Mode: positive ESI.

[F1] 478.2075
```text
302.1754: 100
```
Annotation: Ion C24H32NO9+, likely [M+H]+ of C24H31NO9; structure open. A better scan would help confirm this. (p = 0.89). Energy setting: 20.
Annotated peaks: 302.1754: C18H24NO3+ (C6H8O6 lost)

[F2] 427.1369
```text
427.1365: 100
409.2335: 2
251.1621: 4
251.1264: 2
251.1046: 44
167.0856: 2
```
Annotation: Tentative composition C21H24NaO8+. (p = 0.67). Energy setting: 15.
Annotated peaks: 427.1365: C21H24NaO8+ (precursor) | 251.1046: C15H16NaO2+ (C6H8O6 lost)

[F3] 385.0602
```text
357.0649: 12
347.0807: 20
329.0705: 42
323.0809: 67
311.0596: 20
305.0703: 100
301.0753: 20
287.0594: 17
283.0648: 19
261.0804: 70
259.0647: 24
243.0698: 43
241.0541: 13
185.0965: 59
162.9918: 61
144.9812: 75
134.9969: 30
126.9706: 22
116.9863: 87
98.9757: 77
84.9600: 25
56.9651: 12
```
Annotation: Reads as calcium adduct ion (CaC18H17O7+). A better scan would help confirm this. (p = 0.69). Energy setting: 30.

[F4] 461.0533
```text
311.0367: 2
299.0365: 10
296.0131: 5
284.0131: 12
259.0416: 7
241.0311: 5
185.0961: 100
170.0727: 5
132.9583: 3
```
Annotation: Tentative formulas, best first: C19H20NaO8P2+, score 0.41. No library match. Energy setting: 50.

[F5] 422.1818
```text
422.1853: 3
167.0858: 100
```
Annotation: Ion C21H28NO8+, likely [M+NH4]+ of C21H24O8; structure open. Class: Organooxygen compounds. This ion alone may not settle the call. (p = 0.86). Energy setting: 10.
Annotated peaks: 422.1853: C21H28NO8+ (precursor) | 167.0858: C13H11+

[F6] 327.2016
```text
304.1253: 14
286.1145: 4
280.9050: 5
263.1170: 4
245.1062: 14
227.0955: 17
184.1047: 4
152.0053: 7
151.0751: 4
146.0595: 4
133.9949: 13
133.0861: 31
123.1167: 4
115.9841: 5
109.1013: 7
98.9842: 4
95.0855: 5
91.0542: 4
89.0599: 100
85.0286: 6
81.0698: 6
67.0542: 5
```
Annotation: [M+H]+ of C14H30O8; best candidate, uncertain: heptaethylene glycol, OCCOCCOCCOCCOCCOCCOCCO. Class: Organooxygen compounds. (p = 0.62). Energy setting: 30.
Annotated peaks: 133.0861: C6H13O3+ (C8H18O5 lost) | 123.1167: C9H15+ | 109.1013: C8H13+ | 95.0855: C7H11+ | 91.0542: C7H7+ | 89.0599: C4H9O2+ | 85.0286: C4H5O2+ | 81.0698: C6H9+ | 67.0542: C5H7+
Chance of each structure for C14H30O8 [M+H]+: heptaethylene glycol, OCCOCCOCCOCCOCCOCCOCCO (0.62) | other (0.38)

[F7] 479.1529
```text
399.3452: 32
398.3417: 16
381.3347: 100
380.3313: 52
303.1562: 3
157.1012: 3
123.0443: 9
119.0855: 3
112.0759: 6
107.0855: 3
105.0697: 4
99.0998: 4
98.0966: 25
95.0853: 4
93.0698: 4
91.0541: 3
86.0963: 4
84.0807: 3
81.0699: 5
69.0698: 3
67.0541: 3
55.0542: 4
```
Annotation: Tentative composition C21H28NaO11+. Much of the strong signal is not assigned to this ion. Energy setting: 60.

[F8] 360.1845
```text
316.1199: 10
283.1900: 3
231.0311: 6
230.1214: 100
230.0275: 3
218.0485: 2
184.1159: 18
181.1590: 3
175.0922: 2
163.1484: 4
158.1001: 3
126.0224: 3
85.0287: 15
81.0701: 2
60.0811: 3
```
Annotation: Tentative formulas, best first: C17H30NO5S+, score 0.86. The first would be C17H29NO5S as [M+H]+. Assuming C17H30NO5S+: fragments: 230.1214 C11H20NO2S+, 184.1159 C10H18NS+, 85.0287 C4H5O2+. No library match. Energy setting: 30.

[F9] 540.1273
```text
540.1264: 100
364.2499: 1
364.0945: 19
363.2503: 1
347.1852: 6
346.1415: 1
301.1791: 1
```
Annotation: Ion C24H27ClNO11+, likely [M+H]+ of C24H26ClNO11; structure open. Class: Organooxygen compounds. A better scan would help confirm this. (p = 0.90). Energy setting: 10.
Annotated peaks: 540.1264: C24H27ClNO11+ (precursor) | 364.0945: C18H19ClNO5+ (C6H8O6 lost)
Chance of each structure for C24H26ClNO11 [M+H]+: CCOC(=O)c1c(COC2OC(C(=O)O)C(O)C(O)C2O)nc(C)c(C(=O)OC)c1-c1ccccc1Cl (in silico) (0.14) | other (0.86)

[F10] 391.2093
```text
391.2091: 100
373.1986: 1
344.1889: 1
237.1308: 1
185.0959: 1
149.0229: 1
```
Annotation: Ion C20H32NaO6+, likely [M+Na]+ of C20H32O6; structure open. (p = 0.73). Energy setting: 25.
Annotated peaks: 391.2091: C20H32NaO6+ (precursor) | 373.1986: C20H30NaO5+ (H2O lost) | 185.0959: C13H13O+ | 149.0229: C8H5O3+

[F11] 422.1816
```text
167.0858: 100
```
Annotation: Ion C21H28NO8+, likely [M+NH4]+ of C21H24O8; structure open. Class: Organooxygen compounds. This ion alone may not settle the call. (p = 0.86). Energy setting: 20.
Annotated peaks: 167.0858: C13H11+

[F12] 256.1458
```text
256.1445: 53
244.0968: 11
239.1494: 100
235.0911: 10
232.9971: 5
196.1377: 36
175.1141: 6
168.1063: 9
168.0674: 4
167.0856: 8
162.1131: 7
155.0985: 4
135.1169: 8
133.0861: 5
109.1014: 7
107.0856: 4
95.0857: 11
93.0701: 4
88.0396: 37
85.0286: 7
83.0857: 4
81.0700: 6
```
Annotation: By mass alone: 135.1169 C10H15+, 109.1014 C8H13+, 95.0857 C7H11+, 81.0700 C6H9+. Formula: undetermined. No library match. Energy setting: 10.

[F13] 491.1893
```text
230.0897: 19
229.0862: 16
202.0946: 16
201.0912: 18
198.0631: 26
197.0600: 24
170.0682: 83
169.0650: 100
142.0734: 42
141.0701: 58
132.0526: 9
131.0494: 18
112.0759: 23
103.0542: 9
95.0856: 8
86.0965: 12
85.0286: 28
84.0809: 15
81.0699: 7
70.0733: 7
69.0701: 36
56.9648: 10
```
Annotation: By mass alone: 141.0701 C11H9+, 112.0759 C6H10NO+, 103.0542 C8H7+, 95.0856 C7H11+, 86.0965 C5H12N+, 85.0286 C4H5O2+, 84.0809 C5H10N+, 81.0699 C6H9+, 69.0701 C5H9+. Formula: undetermined. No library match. Energy setting: 60.

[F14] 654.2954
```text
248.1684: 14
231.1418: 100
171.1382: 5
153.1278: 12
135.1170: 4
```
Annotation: Tentative formulas, best first: C32H48NO11S+, score 0.70. Assuming C32H48NO11S+: fragment formulas: 248.1684 C12H26NO2S+, 231.1418 C12H23O2S+, 171.1382 C10H19O2+, 153.1278 C10H17O+. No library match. Energy setting: 30.

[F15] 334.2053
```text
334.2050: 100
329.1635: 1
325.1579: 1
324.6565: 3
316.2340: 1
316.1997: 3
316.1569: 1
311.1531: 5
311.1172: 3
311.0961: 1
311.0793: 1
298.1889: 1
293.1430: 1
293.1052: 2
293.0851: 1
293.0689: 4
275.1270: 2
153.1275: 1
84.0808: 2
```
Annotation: By mass alone: 153.1275 C10H17O+, 84.0808 C5H10N+. Commonly read as 84.0808 (lysine or pipecolate immonium), though other structures fit. Formula: undetermined. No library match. Energy setting: 10.

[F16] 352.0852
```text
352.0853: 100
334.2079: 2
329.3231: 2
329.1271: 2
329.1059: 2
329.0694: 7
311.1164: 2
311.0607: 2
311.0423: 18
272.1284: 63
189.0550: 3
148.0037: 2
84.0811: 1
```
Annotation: Composition C16H18NO6S+; not identified further. A better scan would help confirm this. (p = 0.95). Energy setting: 15.
Annotated peaks: 352.0853: C16H18NO6S+ (precursor) | 272.1284: C16H18NO3+ (SO3 lost) | 189.0550: C11H9O3+ (C5H9NO3S lost)

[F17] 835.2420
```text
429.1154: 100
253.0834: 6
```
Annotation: Composition C40H44NaO18+; not identified further. (p = 0.97). Energy setting: 15.
Annotated peaks: 429.1154: C20H22NaO9+ | 253.0834: C14H14NaO3+

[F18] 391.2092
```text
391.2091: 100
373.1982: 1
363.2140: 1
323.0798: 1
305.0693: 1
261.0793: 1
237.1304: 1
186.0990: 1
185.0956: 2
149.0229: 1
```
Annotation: Tentative composition C20H32NaO6+. (p = 0.78). Energy setting: 30.
Annotated peaks: 391.2091: C20H32NaO6+ (precursor) | 373.1982: C20H30NaO5+ (H2O lost) | 363.2140: C19H32NaO5+ (CO lost) | 185.0956: C13H13O+ | 149.0229: C8H5O3+

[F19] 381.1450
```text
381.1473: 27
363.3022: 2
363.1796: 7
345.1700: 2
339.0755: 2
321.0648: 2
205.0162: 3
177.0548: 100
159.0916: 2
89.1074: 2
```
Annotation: Likely COc1cc(C=CC(=O)NC(Cc2c[nH]c3ccccc23)C(=O)O)ccc1O or a close isomer (C21H20N2O5, [M+H]+). Class: Carboxylic acids and derivatives. (p = 0.74). Energy setting: 10.
Annotated peaks: 381.1473: C21H21N2O5+ (precursor) | 177.0548: C10H9O3+
Chance of each structure for C21H20N2O5 [M+H]+: COc1cc(C=CC(=O)NC(Cc2c[nH]c3ccccc23)C(=O)O)ccc1O (0.45) | other (0.55)

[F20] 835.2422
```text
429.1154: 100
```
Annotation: Composition C40H44NaO18+; not identified further. A better scan would help confirm this. (p = 0.90). Energy setting: 10.
Annotated peaks: 429.1154: C20H22NaO9+

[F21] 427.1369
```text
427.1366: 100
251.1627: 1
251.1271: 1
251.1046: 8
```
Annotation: Tentative composition C21H24NaO8+. (p = 0.67). Energy setting: 10.
Annotated peaks: 427.1366: C21H24NaO8+ (precursor) | 251.1046: C15H16NaO2+ (C6H8O6 lost)

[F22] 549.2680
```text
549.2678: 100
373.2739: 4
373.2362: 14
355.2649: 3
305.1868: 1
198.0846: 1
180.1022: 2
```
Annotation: Ion C27H42NaO10+, likely [M+Na]+ of C27H42O10; structure open. (p = 0.85). Energy setting: 15.
Annotated peaks: 549.2678: C27H42NaO10+ (precursor) | 373.2739: C24H37O3+ (C3H5NaO7 lost) | 373.2362: C21H34NaO4+ (C6H8O6 lost)

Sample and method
Study organism: Homo sapiens
Dataset: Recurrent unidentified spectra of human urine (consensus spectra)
